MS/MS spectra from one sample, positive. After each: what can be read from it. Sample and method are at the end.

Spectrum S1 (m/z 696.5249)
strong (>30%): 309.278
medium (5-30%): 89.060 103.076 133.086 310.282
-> Tentatively CCCCCCCCC=CCCCCCCCC(=O)OCCOCCOCCOCCOCCOCCOCCOCCOCCO or a related isomer (C36H70O11, [M+NH4]+). Estimated probability 0.65. Retention time: 492 s.
Assigned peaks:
- 309.278 = C20H37O2+
- 133.086 = C6H13O3+
- 103.076 = C5H11O2+
- 89.060 = C4H9O2+
Possible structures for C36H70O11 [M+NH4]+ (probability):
- CCCCCCCCC=CCCCCCCCC(=O)OCCOCCOCCOCCOCCOCCOCCOCCOCCO (65%)
- something else (35%)

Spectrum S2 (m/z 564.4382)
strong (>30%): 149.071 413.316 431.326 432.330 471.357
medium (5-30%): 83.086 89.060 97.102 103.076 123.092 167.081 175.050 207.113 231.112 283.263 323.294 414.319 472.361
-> Tentative composition C32H58N3O5+. Another ion of the same compound would help confirm this. Estimated probability 0.66. Retention time: 487 s.
Assigned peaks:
- 471.357 = C29H47N2O3+ (C3H11NO2 lost)
- 431.326 = C26H43N2O3+ (C6H15NO2 lost)
- 323.294 = C21H39O2+
- 283.263 = C18H35O2+
- 231.112 = C13H15N2O2+
- 207.113 = C11H15N2O2+
- 175.050 = C9H7N2O2+
- 167.081 = C8H11N2O2+
- 149.071 = C8H9N2O+
- 123.092 = C7H11N2+
- 103.076 = C5H11O2+
- 97.102 = C7H13+
- 83.086 = C6H11+

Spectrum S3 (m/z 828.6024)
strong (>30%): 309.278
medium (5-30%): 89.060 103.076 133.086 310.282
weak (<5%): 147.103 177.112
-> Tentatively CCCCCCCCC=CCCCCCCCC(=O)OCCOCCOCCOCCOCCOCCOCCOCCOCCOCCOCCOCCO or a related isomer (C42H82O14, [M+NH4]+). Estimated probability 0.67. Retention time: 491 s.
Assigned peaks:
- 309.278 = C20H37O2+
- 177.112 = C8H17O4+
- 147.103 = C7H15O3+
- 133.086 = C6H13O3+
- 103.076 = C5H11O2+
- 89.060 = C4H9O2+
Possible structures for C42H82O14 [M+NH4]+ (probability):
- CCCCCCCCC=CCCCCCCCC(=O)OCCOCCOCCOCCOCCOCCOCCOCCOCCOCCOCCOCCO (67%)
- something else (33%)

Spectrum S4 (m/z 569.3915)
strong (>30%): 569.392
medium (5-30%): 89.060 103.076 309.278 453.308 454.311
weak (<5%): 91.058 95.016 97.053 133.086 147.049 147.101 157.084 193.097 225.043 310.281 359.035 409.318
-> Tentative composition C32H54N2NaO5+. Another ion of the same compound would help confirm this. Estimated probability 0.82. Retention time: 488 s.
Assigned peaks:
- 569.392 = precursor
- 453.308 = C26H42N2NaO3+ (C6H12O2 lost)
- 409.318 = C25H42N2NaO+ (C7H12O4 lost)
- 157.084 = C6H14NaO3+
- 147.101 = C7H15O3+
- 103.076 = C5H11O2+

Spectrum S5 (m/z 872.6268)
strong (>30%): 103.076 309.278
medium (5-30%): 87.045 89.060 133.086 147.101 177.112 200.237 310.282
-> C44H90NO15+; most likely C44H86O15 as [M+NH4]+. No structure assigned. Estimated probability 0.83. Retention time: 489 s.
Assigned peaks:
- 309.278 = C20H37O2+
- 200.237 = C13H30N+
- 177.112 = C8H17O4+
- 147.101 = C7H15O3+
- 133.086 = C6H13O3+
- 103.076 = C5H11O2+
- 89.060 = C4H9O2+
- 87.045 = C4H7O2+
Possible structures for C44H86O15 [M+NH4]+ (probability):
- CCCCCCCCC=CCCCCCCCC(=O)OCCOCCOCCOCCOCCOCCOCCOCCOCCOCCOCCOCCOCCO (in silico) (21%)
- something else (79%)

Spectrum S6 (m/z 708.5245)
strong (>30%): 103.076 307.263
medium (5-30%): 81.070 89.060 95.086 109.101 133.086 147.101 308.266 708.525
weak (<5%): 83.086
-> C37H74NO11+; most likely C37H70O11 as [M+NH4]+. No structure assigned. Estimated probability 0.86. Retention time: 491 s.
Assigned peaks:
- 708.525 = precursor
- 307.263 = C20H35O2+
- 147.101 = C7H15O3+
- 109.101 = C8H13+
- 103.076 = C5H11O2+
- 95.086 = C7H11+
- 83.086 = C6H11+
- 81.070 = C6H9+
Possible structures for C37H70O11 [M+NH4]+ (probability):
- CCCCCC=CCC=CCCCCCCCC(=O)OCCOCCOCCOCCOCCOCCOCCOCCOCCOC (in silico) (14%)
- something else (86%)

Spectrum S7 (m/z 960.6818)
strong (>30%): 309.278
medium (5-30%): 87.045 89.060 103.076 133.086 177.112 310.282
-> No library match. Formula: undetermined. By mass alone: 89.060 C4H9O2+, 87.045 C4H7O2+. Commonly read as 89.060 (polyethylene glycol unit), though other structures fit. Retention time: 480 s.

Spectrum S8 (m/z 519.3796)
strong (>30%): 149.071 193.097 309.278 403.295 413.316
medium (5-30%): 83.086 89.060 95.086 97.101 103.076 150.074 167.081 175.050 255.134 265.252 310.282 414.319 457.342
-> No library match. Candidate ion formulas, none certain: C30H51N2O5+ (92% of fragment height). By mass alone: 97.101 C7H13+, 89.060 C4H9O2+, 83.086 C6H11+. Retention time: 483 s.

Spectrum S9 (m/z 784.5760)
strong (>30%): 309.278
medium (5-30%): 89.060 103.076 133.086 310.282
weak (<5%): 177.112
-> C40H82NO13+; most likely C40H78O13 as [M+NH4]+. No structure assigned. Estimated probability 0.80. Retention time: 488 s.
Assigned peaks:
- 309.278 = C20H37O2+
- 177.112 = C8H17O4+
- 133.086 = C6H13O3+
- 103.076 = C5H11O2+
- 89.060 = C4H9O2+
Possible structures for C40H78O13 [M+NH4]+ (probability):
- CCCCCCCCC=CCCCCCCCC(=O)OCCOCCOCCOCCOCCOCCOCCOCCOCCOCCOCCO (in silico) (11%)
- something else (89%)

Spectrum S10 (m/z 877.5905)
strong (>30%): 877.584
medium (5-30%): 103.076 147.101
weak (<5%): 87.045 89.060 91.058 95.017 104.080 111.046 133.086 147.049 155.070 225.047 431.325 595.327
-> C44H86NaO15+; most likely C44H86O15 as [M+Na]+. No structure assigned. Another ion of the same compound would help confirm this. Estimated probability 0.77. Retention time: 484 s.
Assigned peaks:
- 877.584 = precursor
- 595.327 = C26H52NaO13+
- 147.101 = C7H15O3+
- 133.086 = C6H13O3+
- 111.046 = C6H7O2+
- 103.076 = C5H11O2+
- 89.060 = C4H9O2+
- 87.045 = C4H7O2+

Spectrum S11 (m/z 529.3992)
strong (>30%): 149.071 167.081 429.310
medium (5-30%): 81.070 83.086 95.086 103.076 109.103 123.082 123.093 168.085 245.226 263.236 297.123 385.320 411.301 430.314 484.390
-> Tentative composition C32H53N2O4+. Estimated probability 0.89. Retention time: 491 s.
Assigned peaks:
- 429.310 = C26H41N2O3+ (C6H12O lost)
- 411.301 = C26H39N2O2+ (C6H14O2 lost)
- 385.320 = C25H41N2O+ (C7H12O3 lost)
- 245.226 = C18H29+
- 167.081 = C8H11N2O2+
- 149.071 = C8H9N2O+
- 123.093 = C7H11N2+
- 123.082 = C8H11O+
- 109.103 = C8H13+
- 103.076 = C5H11O2+
- 95.086 = C7H11+
- 83.086 = C6H11+
- 81.070 = C6H9+

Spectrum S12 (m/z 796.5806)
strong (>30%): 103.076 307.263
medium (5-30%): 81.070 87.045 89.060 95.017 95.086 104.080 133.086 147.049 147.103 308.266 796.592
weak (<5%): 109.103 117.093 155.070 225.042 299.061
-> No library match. Formula: undetermined. By mass alone: 89.060 C4H9O2+, 87.045 C4H7O2+, 81.070 C6H9+. Commonly read as 89.060 (polyethylene glycol unit), though other structures fit. Retention time: 490 s.

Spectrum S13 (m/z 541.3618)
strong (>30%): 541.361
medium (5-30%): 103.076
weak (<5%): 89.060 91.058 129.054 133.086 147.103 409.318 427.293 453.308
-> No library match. Candidate ion formulas, none certain: C26H53O11+ (93% of fragment height). Losses from the precursor: C5H8O4 to 409.318. By mass alone: 89.060 C4H9O2+. Commonly read as 89.060 (polyethylene glycol unit), though other structures fit. Retention time: 479 s.

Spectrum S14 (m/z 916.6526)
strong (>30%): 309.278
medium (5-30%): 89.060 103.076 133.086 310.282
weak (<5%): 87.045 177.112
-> Likely CCCCCCCCC=CCCCCCCCC(=O)OCCOCCOCCOCCOCCOCCOCCOCCOCCOCCOCCOCCOCCOCCO or a close isomer (C46H90O16, [M+NH4]+). Estimated probability 0.73. Retention time: 481 s.
Assigned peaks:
- 309.278 = C20H37O2+
- 177.112 = C8H17O4+
- 133.086 = C6H13O3+
- 103.076 = C5H11O2+
- 89.060 = C4H9O2+
- 87.045 = C4H7O2+
Possible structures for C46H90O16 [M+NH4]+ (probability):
- CCCCCCCCC=CCCCCCCCC(=O)OCCOCCOCCOCCOCCOCCOCCOCCOCCOCCOCCOCCOCCOCCO (73%)
- something else (27%)

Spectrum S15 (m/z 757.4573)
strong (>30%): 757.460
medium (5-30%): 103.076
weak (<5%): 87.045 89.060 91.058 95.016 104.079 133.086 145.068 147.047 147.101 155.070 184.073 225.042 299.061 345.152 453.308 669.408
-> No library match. Formula: undetermined. By mass alone: 89.060 C4H9O2+, 87.045 C4H7O2+. Retention time: 490 s.

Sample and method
Organism: Homo sapiens
Mass spectrometer: Q Exactive
Study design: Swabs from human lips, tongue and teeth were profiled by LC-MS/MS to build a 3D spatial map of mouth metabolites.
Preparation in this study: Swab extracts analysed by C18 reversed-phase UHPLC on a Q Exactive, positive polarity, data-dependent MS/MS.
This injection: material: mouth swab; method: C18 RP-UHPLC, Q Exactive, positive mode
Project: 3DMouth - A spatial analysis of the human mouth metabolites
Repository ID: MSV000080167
